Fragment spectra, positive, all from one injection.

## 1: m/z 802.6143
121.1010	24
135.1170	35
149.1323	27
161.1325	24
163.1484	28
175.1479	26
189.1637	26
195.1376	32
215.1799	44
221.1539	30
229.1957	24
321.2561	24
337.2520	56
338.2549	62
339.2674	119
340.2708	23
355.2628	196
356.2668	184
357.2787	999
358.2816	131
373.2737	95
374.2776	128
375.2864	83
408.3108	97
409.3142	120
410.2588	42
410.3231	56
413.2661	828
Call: Tentative composition C48H84NO8+. Another ion of the same compound would help confirm this. Estimated probability 0.88. Elutes at 5.7 min.
Fragment ions: 215.1799 C16H23+; 337.2520 C24H33O+; 338.2549 C16H36NO6+; 339.2674 C24H35O+; 355.2628 C24H35O2+; 357.2787 C24H37O2+; 373.2737 C24H37O3+; 408.3108 C24H42NO4+; 409.3142 C21H45O7+

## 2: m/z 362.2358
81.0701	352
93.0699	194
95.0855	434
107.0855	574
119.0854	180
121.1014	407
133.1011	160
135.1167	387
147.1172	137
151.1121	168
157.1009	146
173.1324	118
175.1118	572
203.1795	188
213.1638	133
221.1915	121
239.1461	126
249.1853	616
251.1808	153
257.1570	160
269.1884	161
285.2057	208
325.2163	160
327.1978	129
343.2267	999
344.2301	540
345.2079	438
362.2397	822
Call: Small ions: 173.1324 C13H17+, 157.1009 C12H13+, 151.1121 C10H15O+, 147.1172 C11H15+, 135.1167 C10H15+, 133.1011 C10H13+, 121.1014 C9H13+, 119.0854 C9H11+, 107.0855 C8H11+, 95.0855 C7H11+, 93.0699 C7H9+, 81.0701 C6H9+. Elutes at 4.5 min.

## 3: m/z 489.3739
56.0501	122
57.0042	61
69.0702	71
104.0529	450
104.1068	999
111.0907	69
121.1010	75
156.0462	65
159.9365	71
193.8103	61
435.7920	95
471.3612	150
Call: Small ions: 121.1010 C9H13+, 104.1068 C5H14NO+, 69.0702 C5H9+, 56.0501 C3H6N+. Commonly read as 104.1068 (choline), though other structures fit. Elutes at 6.1 min.

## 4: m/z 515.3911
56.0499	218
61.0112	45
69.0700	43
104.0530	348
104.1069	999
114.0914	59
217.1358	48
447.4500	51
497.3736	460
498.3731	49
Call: Small ions: 114.0914 C6H12NO+, 104.1069 C5H14NO+, 56.0499 C3H6N+. Commonly read as 104.1069 (choline), though other structures fit. Elutes at 6.3 min.

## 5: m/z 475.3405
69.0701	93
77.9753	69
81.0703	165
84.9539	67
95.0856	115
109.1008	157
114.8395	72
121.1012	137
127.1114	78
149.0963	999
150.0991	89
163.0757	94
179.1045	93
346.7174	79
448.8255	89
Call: Tentative composition C29H47O5+. Estimated probability 0.74. Elutes at 6.1 min.
Fragment ions: 69.0701 C5H9+; 81.0703 C6H9+; 95.0856 C7H11+; 109.1008 C8H13+; 121.1012 C9H13+; 127.1114 C8H15O+; 149.0963 C10H13O+; 163.0757 C10H11O2+

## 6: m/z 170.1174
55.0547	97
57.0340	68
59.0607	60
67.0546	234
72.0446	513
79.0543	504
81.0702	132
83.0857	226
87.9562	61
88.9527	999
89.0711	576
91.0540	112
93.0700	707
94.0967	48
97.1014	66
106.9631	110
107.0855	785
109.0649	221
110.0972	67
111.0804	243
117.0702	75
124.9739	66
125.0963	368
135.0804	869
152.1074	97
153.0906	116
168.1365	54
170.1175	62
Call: The ion is C9H16NO2+. Estimated probability 0.99. Elutes at 6.9 min.
Fragment ions: 55.0547 C4H7+ (loss of C5H9NO2); 57.0340 C3H5O+ (loss of C6H11NO); 67.0546 C5H7+ (loss of C4H9NO2); 72.0446 C3H6NO+ (loss of C6H10O); 79.0543 C6H7+ (loss of C3H9NO2); 81.0702 C6H9+ (loss of C3H7NO2); 83.0857 C6H11+ (loss of C3H5NO2); 91.0540 C7H7+ (loss of C2H9NO2); 93.0700 C7H9+ (loss of C2H7NO2); 97.1014 C7H13+ (loss of C2H3NO2); 107.0855 C8H11+ (loss of CH5NO2); 109.0649 C7H9O+ (loss of C2H7NO); 110.0972 C7H12N+ (loss of C2H4O2); 111.0804 C7H11O+ (loss of C2H5NO); 117.0702 C9H9+ (loss of 2 H2O + NH3); 125.0963 C8H13O+ (loss of CH3NO); 135.0804 C9H11O+ (loss of H2O + NH3); 152.1074 C9H14NO+ (loss of H2O); 153.0906 C9H13O2+ (loss of NH3); 170.1175 precursor

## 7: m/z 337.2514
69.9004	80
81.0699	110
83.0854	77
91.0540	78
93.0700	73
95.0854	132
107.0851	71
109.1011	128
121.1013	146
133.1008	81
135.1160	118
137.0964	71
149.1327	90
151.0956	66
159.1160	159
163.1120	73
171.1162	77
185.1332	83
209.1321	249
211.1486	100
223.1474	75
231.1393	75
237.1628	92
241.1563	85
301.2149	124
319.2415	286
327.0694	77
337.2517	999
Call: Tentative composition C24H33O+. This scan alone may not settle the call. Estimated probability 0.88. Elutes at 4.4 min.
Fragment ions: 81.0699 C6H9+; 83.0854 C6H11+; 91.0540 C7H7+; 93.0700 C7H9+; 95.0854 C7H11+; 107.0851 C8H11+; 109.1011 C8H13+; 121.1013 C9H13+; 133.1008 C10H13+; 135.1160 C10H15+; 137.0964 C9H13O+; 149.1327 C11H17+ (loss of C13H16O); 159.1160 C12H15+ (loss of C12H18O); 163.1120 C11H15O+ (loss of C13H18); 171.1162 C13H15+ (loss of C11H18O); 185.1332 C14H17+ (loss of C10H16O); 209.1321 C16H17+ (loss of C8H16O); 211.1486 C16H19+ (loss of C8H14O); 223.1474 C17H19+ (loss of C7H14O); 237.1628 C18H21+ (loss of C6H12O); 319.2415 C24H31+ (loss of H2O); 337.2517 precursor

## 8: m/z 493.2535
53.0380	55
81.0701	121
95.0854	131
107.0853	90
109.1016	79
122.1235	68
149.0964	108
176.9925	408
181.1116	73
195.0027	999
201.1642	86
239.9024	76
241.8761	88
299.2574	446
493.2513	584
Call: Likely the lipid LPG 15:0 (C21H43O9P, [M+Na]+). Estimated probability 0.90. Elutes at 5.9 min.
Fragment ions: 53.0380 C4H5+; 81.0701 C6H9+; 95.0854 C7H11+; 107.0853 C8H11+; 109.1016 C8H13+; 149.0964 C10H13O+; 176.9925 C3H7NaO5P+; 195.0027 C3H9NaO6P+; 201.1642 C15H21+; 299.2574 C18H35O3+ (loss of C3H8NaO6P); 493.2513 precursor

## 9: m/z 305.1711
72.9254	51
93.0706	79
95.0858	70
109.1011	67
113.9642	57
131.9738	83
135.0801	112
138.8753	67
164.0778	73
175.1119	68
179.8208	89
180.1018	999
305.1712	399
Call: Small ions: 135.0801 C9H11O+, 109.1011 C8H13+, 95.0858 C7H11+. Elutes at 5.4 min.

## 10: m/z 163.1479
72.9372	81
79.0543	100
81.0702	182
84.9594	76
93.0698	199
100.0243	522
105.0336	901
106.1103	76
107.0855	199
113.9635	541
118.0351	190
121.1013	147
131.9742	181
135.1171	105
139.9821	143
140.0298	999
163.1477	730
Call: Tentative composition C12H19+. The call may need more than this one scan. Elutes at 6.9 min.

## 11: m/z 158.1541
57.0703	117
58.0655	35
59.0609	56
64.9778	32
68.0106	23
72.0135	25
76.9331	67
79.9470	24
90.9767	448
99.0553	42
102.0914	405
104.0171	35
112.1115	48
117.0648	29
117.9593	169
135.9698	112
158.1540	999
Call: C9H20NO+; most likely C9H19NO as [M+H]+. No structure assigned. Elutes at 8.9 min.

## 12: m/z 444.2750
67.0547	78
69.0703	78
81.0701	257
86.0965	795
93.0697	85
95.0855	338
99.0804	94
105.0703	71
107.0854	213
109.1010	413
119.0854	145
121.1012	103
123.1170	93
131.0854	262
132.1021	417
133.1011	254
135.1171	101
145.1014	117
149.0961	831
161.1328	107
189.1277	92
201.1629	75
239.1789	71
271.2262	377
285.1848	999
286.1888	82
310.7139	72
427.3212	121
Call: Tentative formulas, best first: C26H38NO5+ (97% of fragment height). Assuming C26H38NO5+: peaks explained: 285.1848 C19H25O2+, 271.2262 C16H31O3+, 239.1789 C18H23+, 201.1629 C15H21+, 189.1277 C13H17O+, 161.1328 C12H17+, 149.0961 C10H13O+, 145.1014 C11H13+, 135.1171 C10H15+, 133.1011 C10H13+, 132.1021 C6H14NO2+, 131.0854 C10H11+, 123.1170 C9H15+, 121.1012 C9H13+, 119.0854 C9H11+, 109.1010 C8H13+, 107.0854 C8H11+, 105.0703 C8H9+, 99.0804 C6H11O+, 95.0855 C7H11+, 93.0697 C7H9+, 86.0965 C5H12N+, 81.0701 C6H9+, 69.0703 C5H9+, 67.0547 C5H7+. Elutes at 5.4 min.

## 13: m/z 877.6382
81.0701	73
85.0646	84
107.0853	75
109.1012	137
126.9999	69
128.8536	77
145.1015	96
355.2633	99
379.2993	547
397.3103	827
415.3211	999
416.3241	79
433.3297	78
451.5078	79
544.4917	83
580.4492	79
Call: Small ions: 145.1015 C11H13+, 109.1012 C8H13+, 107.0853 C8H11+, 85.0646 C5H9O+, 81.0701 C6H9+. Elutes at 4.5 min.

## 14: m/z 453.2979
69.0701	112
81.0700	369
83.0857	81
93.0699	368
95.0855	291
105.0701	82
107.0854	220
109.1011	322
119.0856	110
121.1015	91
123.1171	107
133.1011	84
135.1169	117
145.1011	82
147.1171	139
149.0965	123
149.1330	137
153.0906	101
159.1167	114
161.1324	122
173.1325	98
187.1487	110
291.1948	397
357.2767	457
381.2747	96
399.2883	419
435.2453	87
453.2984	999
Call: Tentative composition C27H42NaO4+. Another ion of the same compound would help confirm this. Estimated probability 0.76. Elutes at 5.3 min.
Fragment ions: 69.0701 C5H9+; 81.0700 C6H9+; 83.0857 C6H11+; 93.0699 C7H9+; 95.0855 C7H11+; 105.0701 C8H9+; 107.0854 C8H11+; 109.1011 C8H13+; 119.0856 C9H11+; 121.1015 C9H13+; 123.1171 C9H15+; 133.1011 C10H13+; 135.1169 C10H15+; 145.1011 C11H13+; 147.1171 C11H15+; 149.0965 C10H13O+; 149.1330 C11H17+; 153.0906 C9H13O2+; 159.1167 C12H15+; 161.1324 C12H17+; 173.1325 C13H17+; 187.1487 C14H19+; 291.1948 C18H27O3+ (loss of C9H15NaO); 357.2767 C22H38NaO2+ (loss of C5H4O2); 381.2747 C24H38NaO2+ (loss of C3H4O2); 453.2984 precursor

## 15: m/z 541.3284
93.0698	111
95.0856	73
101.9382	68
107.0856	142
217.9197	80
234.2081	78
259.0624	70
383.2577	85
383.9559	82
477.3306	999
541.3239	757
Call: Small ions: 107.0856 C8H11+, 95.0856 C7H11+, 93.0698 C7H9+. Elutes at 5.2 min.

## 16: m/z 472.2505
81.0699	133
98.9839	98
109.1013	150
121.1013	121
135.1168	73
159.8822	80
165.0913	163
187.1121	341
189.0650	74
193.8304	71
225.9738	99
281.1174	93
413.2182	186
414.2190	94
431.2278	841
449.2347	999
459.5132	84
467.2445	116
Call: Small ions: 165.0913 C10H13O2+, 135.1168 C10H15+, 121.1013 C9H13+, 109.1013 C8H13+, 81.0699 C6H9+. Elutes at 6.7 min.

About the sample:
Source: Rattus norvegicus
Mass spectrometer: maXis
Preparation in this study: Fecal pellets (50 mg) extracted in 50% MeOH with bead homogenization, lyophilized and resuspended. Kinetex C18 UHPLC with a water/acetonitrile formic acid gradient, positive ESI, data-dependent MS/MS.
Material: feces
Method: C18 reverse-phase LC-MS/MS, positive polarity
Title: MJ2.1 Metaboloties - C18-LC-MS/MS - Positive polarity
Tags: MJ2.1 metabolites
